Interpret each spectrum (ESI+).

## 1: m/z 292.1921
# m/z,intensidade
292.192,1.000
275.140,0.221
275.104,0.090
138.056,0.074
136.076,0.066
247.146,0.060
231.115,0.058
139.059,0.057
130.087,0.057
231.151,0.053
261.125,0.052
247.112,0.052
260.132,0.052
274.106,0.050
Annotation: Best ion formula, uncertain: C17H26NO3+. The call may need more than this one scan. RT 208 s.

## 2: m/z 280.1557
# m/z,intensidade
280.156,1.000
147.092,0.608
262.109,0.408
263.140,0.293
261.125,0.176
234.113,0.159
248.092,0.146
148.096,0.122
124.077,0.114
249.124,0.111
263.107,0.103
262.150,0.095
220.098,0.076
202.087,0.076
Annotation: Best ion formula, uncertain: C15H22NO4+. RT 211 s.

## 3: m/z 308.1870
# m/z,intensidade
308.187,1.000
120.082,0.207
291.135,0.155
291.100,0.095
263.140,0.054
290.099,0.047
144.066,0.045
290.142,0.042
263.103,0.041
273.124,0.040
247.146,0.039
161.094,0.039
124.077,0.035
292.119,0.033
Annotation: Best ion formula, uncertain: C17H26NO4+. A better scan would help confirm this. RT 199 s.

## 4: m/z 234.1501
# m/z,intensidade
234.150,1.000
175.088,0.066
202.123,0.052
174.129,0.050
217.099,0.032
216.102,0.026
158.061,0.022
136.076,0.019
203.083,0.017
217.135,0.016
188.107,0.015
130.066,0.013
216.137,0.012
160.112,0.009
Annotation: Composition C14H20NO2+; not identified further. RT 204 s.

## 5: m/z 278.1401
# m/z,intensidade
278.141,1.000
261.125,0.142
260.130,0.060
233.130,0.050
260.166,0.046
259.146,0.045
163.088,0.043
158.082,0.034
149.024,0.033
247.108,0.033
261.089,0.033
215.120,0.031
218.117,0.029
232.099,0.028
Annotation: Best ion formula, uncertain: C15H20NO4+. RT 200 s.

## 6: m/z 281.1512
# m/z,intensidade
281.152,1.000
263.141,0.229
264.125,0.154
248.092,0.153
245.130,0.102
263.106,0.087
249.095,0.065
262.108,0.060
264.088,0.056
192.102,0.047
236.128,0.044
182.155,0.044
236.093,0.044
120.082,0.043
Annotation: Best ion formula, uncertain: C14H21N2O4+. RT 202 s.
Peaks: m/z 120.082 C8H10N+; m/z 182.155 C11H20NO+ (loss of C3HNO3); m/z 192.102 C11H14NO2+ (loss of C3H7NO2); m/z 236.093 C12H14NO4+ (loss of C2H7N); m/z 245.130 C14H17N2O2+ (loss of 2 H2O); m/z 263.141 C14H19N2O3+ (loss of H2O); m/z 264.125 C14H18NO4+ (loss of NH3); m/z 281.152 C14H21N2O4+ (precursor)

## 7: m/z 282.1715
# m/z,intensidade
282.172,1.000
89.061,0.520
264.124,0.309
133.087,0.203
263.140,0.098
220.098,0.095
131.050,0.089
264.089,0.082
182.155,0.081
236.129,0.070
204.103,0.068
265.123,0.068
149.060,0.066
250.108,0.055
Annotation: C15H24NO4+; most likely C15H23NO4 as [M+H]+. No structure assigned. RT 206 s.
Peaks: m/z 131.050 C9H7O+; m/z 149.060 C9H9O2+; m/z 182.155 C11H20NO+; m/z 204.103 C12H14NO2+ (loss of C3H10O2); m/z 220.098 C12H14NO3+ (loss of C3H10O); m/z 236.129 C13H18NO3+ (loss of C2H6O); m/z 282.172 C15H24NO4+ (precursor)

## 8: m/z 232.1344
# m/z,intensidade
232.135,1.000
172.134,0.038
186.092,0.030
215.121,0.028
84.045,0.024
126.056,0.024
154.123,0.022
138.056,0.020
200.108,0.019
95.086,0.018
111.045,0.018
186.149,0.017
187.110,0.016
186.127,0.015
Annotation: Composition C14H18NO2+; not identified further. RT 213 s.
Peaks: m/z 84.045 C4H6NO+; m/z 95.086 C7H11+; m/z 111.045 C6H7O2+; m/z 126.056 C6H8NO2+; m/z 138.056 C7H8NO2+ (loss of C7H10); m/z 186.092 C12H12NO+ (loss of C2H6O); m/z 200.108 C13H14NO+ (loss of CH4O); m/z 232.135 C14H18NO2+ (precursor)

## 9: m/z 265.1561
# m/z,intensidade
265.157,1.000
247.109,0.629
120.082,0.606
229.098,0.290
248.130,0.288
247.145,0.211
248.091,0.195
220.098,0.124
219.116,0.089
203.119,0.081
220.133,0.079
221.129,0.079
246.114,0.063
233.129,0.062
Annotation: C14H21N2O3+; most likely C14H20N2O3 as [M+H]+. No structure assigned. RT 199 s.
Peaks: m/z 120.082 C8H10N+; m/z 203.119 C12H15N2O+ (loss of C2H6O2); m/z 220.098 C12H14NO3+ (loss of C2H7N); m/z 221.129 C12H17N2O2+ (loss of C2H4O); m/z 233.129 C13H17N2O2+ (loss of CH4O); m/z 247.145 C14H19N2O2+ (loss of H2O); m/z 248.130 C14H18NO3+ (loss of NH3); m/z 265.157 C14H21N2O3+ (precursor)

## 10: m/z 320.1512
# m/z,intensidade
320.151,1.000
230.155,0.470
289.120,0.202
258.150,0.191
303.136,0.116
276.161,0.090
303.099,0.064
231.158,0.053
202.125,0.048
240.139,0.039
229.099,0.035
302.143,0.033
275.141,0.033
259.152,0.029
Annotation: C17H22NO5+; most likely C17H21NO5 as [M+H]+. No structure assigned. A better scan would help confirm this. RT 203 s.
Peaks: m/z 202.125 C13H16NO+; m/z 230.155 C15H20NO+ (loss of C2H2O4); m/z 240.139 C16H18NO+ (loss of CH4O4); m/z 258.150 C16H20NO2+ (loss of CH2O3); m/z 276.161 C16H22NO3+ (loss of CO2); m/z 320.151 C17H22NO5+ (precursor)

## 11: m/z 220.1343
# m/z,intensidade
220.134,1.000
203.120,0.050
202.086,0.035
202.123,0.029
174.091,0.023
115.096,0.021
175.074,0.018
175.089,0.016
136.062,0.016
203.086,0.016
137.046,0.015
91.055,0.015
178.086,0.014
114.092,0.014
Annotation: C13H18NO2+; most likely C13H17NO2 as [M+H]+. No structure assigned. RT 194 s.
Peaks: m/z 91.055 C7H7+; m/z 114.092 C6H12NO+; m/z 174.091 C11H12NO+ (loss of C2H6O); m/z 178.086 C10H12NO2+ (loss of C3H6); m/z 202.123 C13H16NO+ (loss of H2O); m/z 220.134 C13H18NO2+ (precursor)

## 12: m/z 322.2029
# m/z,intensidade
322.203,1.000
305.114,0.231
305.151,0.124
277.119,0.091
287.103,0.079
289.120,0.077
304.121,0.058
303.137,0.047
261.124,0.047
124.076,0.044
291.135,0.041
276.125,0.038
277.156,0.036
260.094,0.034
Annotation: Best ion formula, uncertain: C18H28NO4+. RT 205 s.

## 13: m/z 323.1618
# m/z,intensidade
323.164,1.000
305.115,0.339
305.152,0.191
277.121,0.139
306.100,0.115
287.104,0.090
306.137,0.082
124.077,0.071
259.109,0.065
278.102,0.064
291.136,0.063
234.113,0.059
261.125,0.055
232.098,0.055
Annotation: Neutral losses: H2O to 305.152, CH4O to 291.136, C2H6O to 277.121, C3H9NO2 to 232.098. Low-mass fragments fit 124.077 C7H10NO+. RT 204 s.

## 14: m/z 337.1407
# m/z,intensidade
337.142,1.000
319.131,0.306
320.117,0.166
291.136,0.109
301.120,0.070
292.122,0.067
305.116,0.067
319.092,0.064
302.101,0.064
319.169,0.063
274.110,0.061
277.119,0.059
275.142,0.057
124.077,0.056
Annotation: C16H21N2O6+; most likely C16H20N2O6 as [M+H]+. No structure assigned. RT 196 s.
Peaks: m/z 124.077 C7H10NO+; m/z 274.110 C15H16NO4+ (loss of CH5NO2); m/z 275.142 C15H19N2O3+ (loss of CH2O3); m/z 277.119 C14H17N2O4+ (loss of C2H4O2); m/z 291.136 C15H19N2O4+ (loss of CH2O2); m/z 301.120 C16H17N2O4+ (loss of 2 H2O); m/z 305.116 C15H17N2O5+ (loss of CH4O); m/z 319.131 C16H19N2O5+ (loss of H2O); m/z 337.142 C16H21N2O6+ (precursor)

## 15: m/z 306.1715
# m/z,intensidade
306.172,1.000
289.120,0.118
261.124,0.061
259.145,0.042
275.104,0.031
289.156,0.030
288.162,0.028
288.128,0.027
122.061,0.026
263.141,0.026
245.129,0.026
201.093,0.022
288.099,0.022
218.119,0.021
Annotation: Composition C17H24NO4+; not identified further. A better scan would help confirm this. RT 199 s.

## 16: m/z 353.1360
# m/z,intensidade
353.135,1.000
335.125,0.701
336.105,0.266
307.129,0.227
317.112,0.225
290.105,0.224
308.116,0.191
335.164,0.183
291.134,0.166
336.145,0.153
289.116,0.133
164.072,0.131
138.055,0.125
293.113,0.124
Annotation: Best ion formula, uncertain: C16H21N2O7+. RT 194 s.
Peaks: m/z 138.055 C7H8NO2+; m/z 164.072 C9H10NO2+; m/z 289.116 C12H19NO7+•; m/z 290.105 C15H16NO5+ (loss of CH5NO2); m/z 291.134 C15H19N2O4+ (loss of CH2O3); m/z 307.129 C15H19N2O5+ (loss of CH2O2); m/z 308.116 C15H18NO6+ (loss of CH3NO); m/z 335.125 C16H19N2O6+ (loss of H2O); m/z 353.135 C16H21N2O7+ (precursor)

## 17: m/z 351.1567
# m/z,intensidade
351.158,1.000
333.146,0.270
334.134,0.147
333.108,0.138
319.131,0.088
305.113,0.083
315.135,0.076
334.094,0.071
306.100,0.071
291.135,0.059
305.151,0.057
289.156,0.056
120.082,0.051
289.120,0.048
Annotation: C17H23N2O6+; most likely C17H22N2O6 as [M+H]+. No structure assigned. RT 198 s.
Peaks: m/z 120.082 C8H10N+; m/z 289.120 C15H17N2O4+ (loss of C2H6O2); m/z 289.156 C16H21N2O3+ (loss of CH2O3); m/z 291.135 C15H19N2O4+ (loss of C2H4O2); m/z 305.113 C15H17N2O5+ (loss of C2H6O); m/z 305.151 C16H21N2O4+ (loss of CH2O2); m/z 306.100 C15H16NO6+ (loss of C2H7N); m/z 315.135 C17H19N2O4+ (loss of 2 H2O); m/z 319.131 C16H19N2O5+ (loss of CH4O); m/z 333.146 C17H21N2O5+ (loss of H2O); m/z 351.158 C17H23N2O6+ (precursor)

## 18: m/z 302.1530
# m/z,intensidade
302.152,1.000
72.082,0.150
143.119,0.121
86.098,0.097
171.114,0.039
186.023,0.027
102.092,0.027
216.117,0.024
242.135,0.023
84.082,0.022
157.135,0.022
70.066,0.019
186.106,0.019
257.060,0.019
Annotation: Best ion formula, uncertain: C16H20N3O3+. RT 205 s.
Peaks: m/z 70.066 C4H8N+; m/z 72.082 C4H10N+; m/z 84.082 C5H10N+; m/z 86.098 C5H12N+; m/z 102.092 C5H12NO+; m/z 143.119 C7H15N2O+; m/z 171.114 C8H15N2O2+; m/z 186.106 C13H14O+•; m/z 302.152 C16H20N3O3+ (precursor)

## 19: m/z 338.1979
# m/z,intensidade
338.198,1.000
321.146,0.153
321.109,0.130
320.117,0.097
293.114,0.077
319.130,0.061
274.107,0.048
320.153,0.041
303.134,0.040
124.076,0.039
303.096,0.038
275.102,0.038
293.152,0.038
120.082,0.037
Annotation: Low-mass fragments fit 120.082 C8H10N+. Commonly read as 120.082 (phenylalanine immonium), though other structures fit. RT 198 s.

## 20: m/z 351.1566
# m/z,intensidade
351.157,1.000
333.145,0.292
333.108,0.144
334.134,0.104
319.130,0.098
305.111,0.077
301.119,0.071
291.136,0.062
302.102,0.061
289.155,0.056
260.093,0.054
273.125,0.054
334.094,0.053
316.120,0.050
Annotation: Best ion formula, uncertain: C17H23N2O6+. RT 210 s.
Peaks: m/z 260.093 C14H14NO4+ (loss of C3H9NO2); m/z 273.125 C15H17N2O3+ (loss of C2H6O3); m/z 289.155 C16H21N2O3+ (loss of CH2O3); m/z 291.136 C15H19N2O4+ (loss of C2H4O2); m/z 301.119 C16H17N2O4+ (loss of CH6O2); m/z 302.102 C16H16NO5+ (loss of CH7NO); m/z 316.120 C17H18NO5+ (loss of H2O + NH3); m/z 319.130 C16H19N2O5+ (loss of CH4O); m/z 333.145 C17H21N2O5+ (loss of H2O); m/z 351.157 C17H23N2O6+ (precursor)

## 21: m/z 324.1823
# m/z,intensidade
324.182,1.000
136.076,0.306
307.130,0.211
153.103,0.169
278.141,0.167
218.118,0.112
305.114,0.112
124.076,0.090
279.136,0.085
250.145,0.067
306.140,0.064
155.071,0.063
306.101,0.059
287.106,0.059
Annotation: Best ion formula, uncertain: C17H26NO5+. This ion alone may not settle the call. RT 196 s.
Peaks: m/z 124.076 C7H10NO+; m/z 136.076 C8H10NO+; m/z 155.071 C8H11O3+; m/z 218.118 C13H16NO2+; m/z 250.145 C14H20NO3+ (loss of C3H6O2); m/z 278.141 C15H20NO4+ (loss of C2H6O); m/z 324.182 C17H26NO5+ (precursor)

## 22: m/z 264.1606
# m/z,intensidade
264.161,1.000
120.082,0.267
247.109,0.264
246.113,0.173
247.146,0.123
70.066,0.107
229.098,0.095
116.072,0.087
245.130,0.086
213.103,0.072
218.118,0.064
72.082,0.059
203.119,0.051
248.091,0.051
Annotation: C15H22NO3+; most likely C15H21NO3 as [M+H]+. No structure assigned. RT 201 s.

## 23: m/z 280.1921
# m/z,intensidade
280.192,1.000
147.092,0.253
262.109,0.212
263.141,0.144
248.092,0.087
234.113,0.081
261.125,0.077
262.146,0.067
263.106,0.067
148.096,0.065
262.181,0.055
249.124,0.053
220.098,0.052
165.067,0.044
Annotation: Best ion formula, uncertain: C16H26NO3+. A better scan would help confirm this. RT 212 s.

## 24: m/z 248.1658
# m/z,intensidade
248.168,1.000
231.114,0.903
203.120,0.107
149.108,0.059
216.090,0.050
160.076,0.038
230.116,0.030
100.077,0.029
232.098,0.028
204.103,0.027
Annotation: Reads as calcium adduct ion (CaC9H26N3O2+). RT 199 s.

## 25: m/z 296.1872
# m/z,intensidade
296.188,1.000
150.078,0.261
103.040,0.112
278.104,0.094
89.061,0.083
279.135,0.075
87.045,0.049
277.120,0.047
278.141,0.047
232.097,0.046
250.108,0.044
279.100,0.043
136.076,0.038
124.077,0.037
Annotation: Best ion formula, uncertain: C16H26NO4+. RT 202 s.

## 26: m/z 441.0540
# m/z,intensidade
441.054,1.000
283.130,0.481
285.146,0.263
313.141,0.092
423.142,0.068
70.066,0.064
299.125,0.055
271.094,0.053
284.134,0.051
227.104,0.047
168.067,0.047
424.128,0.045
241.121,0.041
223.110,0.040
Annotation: Low-mass fragments fit 70.066 C4H8N+. RT 202 s.

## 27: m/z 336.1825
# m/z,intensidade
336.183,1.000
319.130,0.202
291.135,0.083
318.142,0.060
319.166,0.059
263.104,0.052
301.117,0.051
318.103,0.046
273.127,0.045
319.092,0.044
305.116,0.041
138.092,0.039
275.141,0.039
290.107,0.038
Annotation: Best ion formula, uncertain: C18H26NO5+. A better scan would help confirm this. RT 198 s.

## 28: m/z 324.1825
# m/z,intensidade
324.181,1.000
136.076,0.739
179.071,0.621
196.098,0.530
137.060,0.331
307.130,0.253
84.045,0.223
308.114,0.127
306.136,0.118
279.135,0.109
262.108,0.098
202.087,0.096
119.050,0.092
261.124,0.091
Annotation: C17H26NO5+; most likely C17H25NO5 as [M+H]+. No structure assigned. RT 207 s.
Peaks: m/z 84.045 C4H6NO+; m/z 119.050 C8H7O+; m/z 136.076 C8H10NO+; m/z 137.060 C8H9O2+; m/z 179.071 C10H11O3+; m/z 196.098 C10H14NO3+; m/z 262.108 C14H16NO4+ (loss of C3H10O); m/z 324.181 C17H26NO5+ (precursor)

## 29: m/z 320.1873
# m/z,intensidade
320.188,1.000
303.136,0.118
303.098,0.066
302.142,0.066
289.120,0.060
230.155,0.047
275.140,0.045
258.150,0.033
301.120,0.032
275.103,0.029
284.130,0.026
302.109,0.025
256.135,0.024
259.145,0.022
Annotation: Best ion formula, uncertain: C18H26NO4+. A better scan would help confirm this. RT 194 s.

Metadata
Source given for the study: environmental samples
Preparation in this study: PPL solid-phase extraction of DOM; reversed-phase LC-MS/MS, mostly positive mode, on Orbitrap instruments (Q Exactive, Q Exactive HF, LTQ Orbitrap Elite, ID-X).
Run details: material: algae extract 45% in marine DOM; method: laboratory 12; extract: PPL solid-phase extraction
Data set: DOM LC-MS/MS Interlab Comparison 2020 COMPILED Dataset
